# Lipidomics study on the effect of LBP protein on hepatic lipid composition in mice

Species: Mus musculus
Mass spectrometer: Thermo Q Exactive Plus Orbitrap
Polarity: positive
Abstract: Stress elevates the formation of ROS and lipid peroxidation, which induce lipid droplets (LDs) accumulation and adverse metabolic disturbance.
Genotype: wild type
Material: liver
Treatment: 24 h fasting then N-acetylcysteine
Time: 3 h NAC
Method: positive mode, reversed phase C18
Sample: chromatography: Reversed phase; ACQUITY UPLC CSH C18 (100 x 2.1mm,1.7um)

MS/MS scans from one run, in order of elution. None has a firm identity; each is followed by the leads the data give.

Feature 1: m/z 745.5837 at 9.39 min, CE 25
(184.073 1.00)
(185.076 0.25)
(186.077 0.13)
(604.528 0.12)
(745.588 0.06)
C41H82N2O7P+; most likely C41H81N2O7P as [M+H]+. No structure assigned.
Annotated peaks: m/z 745.588 C41H82N2O7P+ precursor; m/z 184.073 C5H15NO4P+

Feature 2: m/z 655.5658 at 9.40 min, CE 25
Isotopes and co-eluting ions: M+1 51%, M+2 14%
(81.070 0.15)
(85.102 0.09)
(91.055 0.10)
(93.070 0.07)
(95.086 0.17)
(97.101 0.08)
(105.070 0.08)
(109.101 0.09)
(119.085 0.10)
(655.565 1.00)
C43H75O4+; most likely C43H76O5 as [M+H-H2O]+. No structure assigned.
Annotated peaks: m/z 655.565 C43H75O4+ precursor; m/z 119.085 C9H11+; m/z 109.101 C8H13+; m/z 105.070 C8H9+; m/z 97.101 C7H13+; m/z 95.086 C7H11+; m/z 93.070 C7H9+; m/z 91.055 C7H7+; m/z 85.102 C6H13+; m/z 81.070 C6H9+

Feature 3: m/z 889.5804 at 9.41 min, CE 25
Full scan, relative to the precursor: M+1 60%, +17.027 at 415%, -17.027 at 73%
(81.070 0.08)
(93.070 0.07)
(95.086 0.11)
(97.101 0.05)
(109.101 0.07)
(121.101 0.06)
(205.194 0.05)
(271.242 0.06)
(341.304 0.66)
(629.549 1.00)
A weak lead: PI 38:3, C47H85O13P, [M+H]+.
Annotated peaks: m/z 629.549 C41H73O4+; m/z 341.304 C21H41O3+; m/z 271.242 C20H31+; m/z 121.101 C9H13+; m/z 109.101 C8H13+; m/z 97.101 C7H13+; m/z 95.086 C7H11+; m/z 93.070 C7H9+; m/z 81.070 C6H9+

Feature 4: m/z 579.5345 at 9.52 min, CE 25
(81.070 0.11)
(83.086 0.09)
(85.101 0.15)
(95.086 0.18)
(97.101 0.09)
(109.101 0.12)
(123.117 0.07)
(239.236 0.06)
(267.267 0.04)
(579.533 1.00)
C37H71O4+; most likely C37H72O5 as [M+H-H2O]+. No structure assigned.
Annotated peaks: m/z 579.533 C37H71O4+ precursor; m/z 123.117 C9H15+; m/z 109.101 C8H13+; m/z 97.101 C7H13+; m/z 95.086 C7H11+; m/z 85.101 C6H13+; m/z 83.086 C6H11+; m/z 81.070 C6H9+

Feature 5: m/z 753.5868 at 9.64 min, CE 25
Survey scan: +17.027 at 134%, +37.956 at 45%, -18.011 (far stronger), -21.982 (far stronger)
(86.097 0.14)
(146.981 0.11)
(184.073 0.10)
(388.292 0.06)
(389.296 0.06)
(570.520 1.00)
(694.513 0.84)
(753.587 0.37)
Composition C41H83N2NaO6P+; not identified further. Likely class: Sphingolipids.
Annotated peaks: m/z 753.587 C41H83N2NaO6P+ precursor; m/z 694.513 C38H74NNaO6P+ (C3H9N lost); m/z 86.097 C5H12N+

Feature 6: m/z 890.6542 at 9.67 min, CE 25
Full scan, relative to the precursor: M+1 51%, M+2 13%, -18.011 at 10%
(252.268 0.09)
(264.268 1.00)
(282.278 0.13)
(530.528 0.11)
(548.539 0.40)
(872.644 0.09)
Composition C48H92NO13+; not identified further.

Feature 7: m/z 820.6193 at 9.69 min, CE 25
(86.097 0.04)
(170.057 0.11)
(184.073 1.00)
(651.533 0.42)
C48H87NO7P+; most likely C48H86NO7P as [M+H]+. No structure assigned. The spectrum may be mixed.
Annotated peaks: m/z 184.073 C5H15NO4P+; m/z 170.057 C4H13NO4P+; m/z 86.097 C5H12N+

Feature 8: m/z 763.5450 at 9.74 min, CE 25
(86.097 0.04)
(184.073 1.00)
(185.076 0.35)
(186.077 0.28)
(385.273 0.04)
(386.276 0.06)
Ion formula probably C44H77NO7P+. Likely class: Glycerophospholipids. What was isolated is the M+1 isotope of that ion. The spectrum may be mixed.

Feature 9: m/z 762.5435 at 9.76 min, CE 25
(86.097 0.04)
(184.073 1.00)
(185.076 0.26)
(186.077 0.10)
Ion formula probably C44H77NO7P+. Likely class: Glycerophospholipids. The spectrum may be mixed.
Annotated peaks: m/z 184.073 C5H15NO4P+; m/z 86.097 C5H12N+

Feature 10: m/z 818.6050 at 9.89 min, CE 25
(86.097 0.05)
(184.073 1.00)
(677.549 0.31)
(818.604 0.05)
C48H85NO7P+; most likely C48H84NO7P as [M+H]+. No structure assigned. Likely class: Glycerophospholipids. The spectrum may be mixed.
Annotated peaks: m/z 818.604 C48H85NO7P+ precursor; m/z 184.073 C5H15NO4P+; m/z 86.097 C5H12N+

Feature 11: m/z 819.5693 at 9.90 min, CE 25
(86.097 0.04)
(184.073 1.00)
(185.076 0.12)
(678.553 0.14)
Composition C47H81NO8P+; not identified further. Likely class: Glycerophospholipids. What was isolated is the M+1 isotope of that ion. The spectrum may be mixed.

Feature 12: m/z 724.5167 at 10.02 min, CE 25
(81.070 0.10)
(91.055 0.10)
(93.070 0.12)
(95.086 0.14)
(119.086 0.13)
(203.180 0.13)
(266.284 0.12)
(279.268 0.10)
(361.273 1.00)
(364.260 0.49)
Low-mass fragments fit 119.086 C9H11+, 95.086 C7H11+, 93.070 C7H9+, 91.055 C7H7+, 81.070 C6H9+.

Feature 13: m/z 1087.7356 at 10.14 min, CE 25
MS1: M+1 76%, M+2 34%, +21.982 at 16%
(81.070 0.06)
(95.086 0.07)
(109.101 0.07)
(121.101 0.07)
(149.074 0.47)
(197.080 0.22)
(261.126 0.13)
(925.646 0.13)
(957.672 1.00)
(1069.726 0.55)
Low-mass fragments fit 121.101 C9H13+, 109.101 C8H13+, 95.086 C7H11+, 81.070 C6H9+.

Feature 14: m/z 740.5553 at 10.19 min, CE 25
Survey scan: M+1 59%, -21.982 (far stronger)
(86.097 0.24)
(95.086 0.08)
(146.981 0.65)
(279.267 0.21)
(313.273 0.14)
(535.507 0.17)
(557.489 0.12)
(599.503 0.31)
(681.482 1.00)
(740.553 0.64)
Ranked ion formulas (unconfirmed): C40H80NNaO7P+ (score 0.62, explains 95%). The first would be C40H80NO7P as [M+Na]+. Under C40H80NNaO7P+: fragments: 681.482 C37H71NaO7P+, 557.489 C35H66NaO3+, 146.981 C2H5NaO4P+, 95.086 C7H11+, 86.097 C5H12N+.

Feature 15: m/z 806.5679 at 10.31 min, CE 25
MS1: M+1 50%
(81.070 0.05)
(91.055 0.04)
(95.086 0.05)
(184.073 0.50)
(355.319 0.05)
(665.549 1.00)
Composition C46H81NO8P+; not identified further.

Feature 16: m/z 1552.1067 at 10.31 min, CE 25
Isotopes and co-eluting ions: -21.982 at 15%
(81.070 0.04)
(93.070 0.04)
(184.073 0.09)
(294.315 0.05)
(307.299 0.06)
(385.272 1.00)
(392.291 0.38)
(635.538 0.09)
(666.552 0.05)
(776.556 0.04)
[2M+H]+ of PE O-40:7, C45H78NO7P. This ion alone may not settle the call.
Annotated peaks: m/z 385.272 C18H42O6P+; m/z 184.073 C5H15NO4P+; m/z 93.070 C7H9+; m/z 81.070 C6H9+

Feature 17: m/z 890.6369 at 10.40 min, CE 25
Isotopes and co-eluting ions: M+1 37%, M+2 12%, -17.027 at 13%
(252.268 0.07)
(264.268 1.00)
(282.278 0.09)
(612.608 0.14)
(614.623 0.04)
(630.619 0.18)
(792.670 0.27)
Composition C48H92NO11S+; not identified further.

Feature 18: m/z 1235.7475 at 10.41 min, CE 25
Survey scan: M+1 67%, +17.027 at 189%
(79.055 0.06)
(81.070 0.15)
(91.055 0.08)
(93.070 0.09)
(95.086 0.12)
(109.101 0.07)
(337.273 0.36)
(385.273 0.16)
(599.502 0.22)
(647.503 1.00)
C67H113O16P2+; most likely C67H112O16P2 as [M+H]+. No structure assigned. Some main peaks are unassigned, so the spectrum may be mixed.

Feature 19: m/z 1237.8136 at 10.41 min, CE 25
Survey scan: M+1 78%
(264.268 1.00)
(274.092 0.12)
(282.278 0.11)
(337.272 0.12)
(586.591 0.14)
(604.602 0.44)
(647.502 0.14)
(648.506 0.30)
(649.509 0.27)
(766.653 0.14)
[M+H]+ of C63H116N2O21; a weak lead is GM3 d18:1/22:0, CCCCCCCCCCCCCC=CC(O)C(COC1OC(CO)C(OC2OC(CO)C(O)C(OC3(C(=O)O)CC(O)C(NC(C)=O)C(C(O)C(O)CO)O3)C2O)C(O)C1O)NC(=O)CCCCCCCCCCCCCCCCCCCCC or something close to it.

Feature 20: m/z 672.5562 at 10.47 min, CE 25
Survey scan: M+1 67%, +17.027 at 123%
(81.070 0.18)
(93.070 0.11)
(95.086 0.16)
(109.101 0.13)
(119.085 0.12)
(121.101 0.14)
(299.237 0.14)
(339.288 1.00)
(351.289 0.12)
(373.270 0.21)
Composition C42H74NO5+; not identified further. Likely class: Glycerolipids.
Annotated peaks: m/z 351.289 C22H39O3+; m/z 299.237 C21H31O+; m/z 121.101 C9H13+; m/z 119.085 C9H11+; m/z 109.101 C8H13+; m/z 95.086 C7H11+; m/z 93.070 C7H9+; m/z 81.070 C6H9+

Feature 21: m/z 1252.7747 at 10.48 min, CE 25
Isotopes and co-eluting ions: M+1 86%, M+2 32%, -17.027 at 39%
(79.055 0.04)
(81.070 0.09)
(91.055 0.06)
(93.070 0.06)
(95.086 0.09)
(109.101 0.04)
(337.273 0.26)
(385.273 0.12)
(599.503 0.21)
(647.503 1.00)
C67H116NO16P2+; most likely C67H112O16P2 as [M+NH4]+. No structure assigned. Some main peaks are unassigned, so the spectrum may be mixed.

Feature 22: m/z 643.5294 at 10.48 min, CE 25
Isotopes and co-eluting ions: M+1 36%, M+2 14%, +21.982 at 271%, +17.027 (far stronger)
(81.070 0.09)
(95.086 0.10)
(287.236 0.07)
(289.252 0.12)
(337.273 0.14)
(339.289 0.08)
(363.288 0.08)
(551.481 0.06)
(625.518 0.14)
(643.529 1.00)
Ion formula probably C41H71O5+.
Annotated peaks: m/z 643.529 C41H71O5+ precursor; m/z 625.518 C41H69O4+ (H2O lost); m/z 551.481 C38H63O2+ (C3H8O3 lost); m/z 363.288 C23H39O3+; m/z 339.289 C21H39O3+; m/z 337.273 C21H37O3+; m/z 289.252 C20H33O+; m/z 287.236 C20H31O+; m/z 95.086 C7H11+; m/z 81.070 C6H9+

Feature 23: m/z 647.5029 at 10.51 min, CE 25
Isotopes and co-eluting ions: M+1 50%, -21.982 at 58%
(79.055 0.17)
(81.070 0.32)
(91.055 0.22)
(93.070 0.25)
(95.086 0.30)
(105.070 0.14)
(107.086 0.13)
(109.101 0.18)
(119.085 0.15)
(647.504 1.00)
C43H67O4+; most likely C43H68O5 as [M+H-H2O]+. No structure assigned.
Annotated peaks: m/z 647.504 C43H67O4+ precursor; m/z 119.085 C9H11+; m/z 109.101 C8H13+; m/z 107.086 C8H11+; m/z 105.070 C8H9+; m/z 95.086 C7H11+; m/z 93.070 C7H9+; m/z 91.055 C7H7+; m/z 81.070 C6H9+; m/z 79.055 C6H7+

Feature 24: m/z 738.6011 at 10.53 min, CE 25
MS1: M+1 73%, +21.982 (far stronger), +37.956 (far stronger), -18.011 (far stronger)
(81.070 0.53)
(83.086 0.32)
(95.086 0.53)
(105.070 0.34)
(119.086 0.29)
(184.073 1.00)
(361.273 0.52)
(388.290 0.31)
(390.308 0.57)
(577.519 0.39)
Low-mass fragments fit 119.086 C9H11+, 105.070 C8H9+, 95.086 C7H11+, 83.086 C6H11+, 81.070 C6H9+.

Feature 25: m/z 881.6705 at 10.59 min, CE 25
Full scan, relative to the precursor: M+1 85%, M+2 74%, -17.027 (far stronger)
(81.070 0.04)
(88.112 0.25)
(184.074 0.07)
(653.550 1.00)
Ion formula probably C50H94N2O8P+. This ion alone may not settle the call.
Annotated peaks: m/z 184.074 C5H15NO4P+; m/z 88.112 C5H14N+; m/z 81.070 C6H9+

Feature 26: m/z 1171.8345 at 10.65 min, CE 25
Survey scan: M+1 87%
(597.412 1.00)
Composition C70H116NaO12+; not identified further. This ion alone may not settle the call. Some main peaks are unassigned, so the spectrum may be mixed.

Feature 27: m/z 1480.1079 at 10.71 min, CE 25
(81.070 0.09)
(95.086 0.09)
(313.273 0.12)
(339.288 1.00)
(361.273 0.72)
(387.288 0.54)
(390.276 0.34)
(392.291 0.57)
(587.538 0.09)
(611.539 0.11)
Low-mass fragments fit 95.086 C7H11+, 81.070 C6H9+.

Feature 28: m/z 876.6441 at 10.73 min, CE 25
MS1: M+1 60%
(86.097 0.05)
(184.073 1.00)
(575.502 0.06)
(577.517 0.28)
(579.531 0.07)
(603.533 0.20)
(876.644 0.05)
Ion formula probably C51H91NO8P+. Likely class: Glycerophospholipids.
Annotated peaks: m/z 876.644 C51H91NO8P+ precursor; m/z 603.533 C39H71O4+; m/z 575.502 C37H67O4+; m/z 184.073 C5H15NO4P+; m/z 86.097 C5H12N+

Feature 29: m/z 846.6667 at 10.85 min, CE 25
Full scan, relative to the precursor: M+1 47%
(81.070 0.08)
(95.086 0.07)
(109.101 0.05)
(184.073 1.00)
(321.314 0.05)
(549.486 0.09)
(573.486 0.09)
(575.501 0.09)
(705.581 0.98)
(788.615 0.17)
Low-mass fragments fit 95.086 C7H11+, 81.070 C6H9+.

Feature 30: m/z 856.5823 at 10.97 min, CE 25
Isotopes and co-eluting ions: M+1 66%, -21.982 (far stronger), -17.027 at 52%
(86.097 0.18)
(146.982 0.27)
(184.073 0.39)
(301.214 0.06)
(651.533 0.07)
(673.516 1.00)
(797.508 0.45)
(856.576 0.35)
A weak lead: PC 40:6, C48H84NO8P, [M+Na]+. This ion alone may not settle the call.
Annotated peaks: m/z 856.576 C48H84NNaO8P+ precursor; m/z 797.508 C45H75NaO8P+ (C3H9N lost); m/z 301.214 C18H30NaO2+; m/z 146.982 C2H5NaO4P+; m/z 86.097 C5H12N+
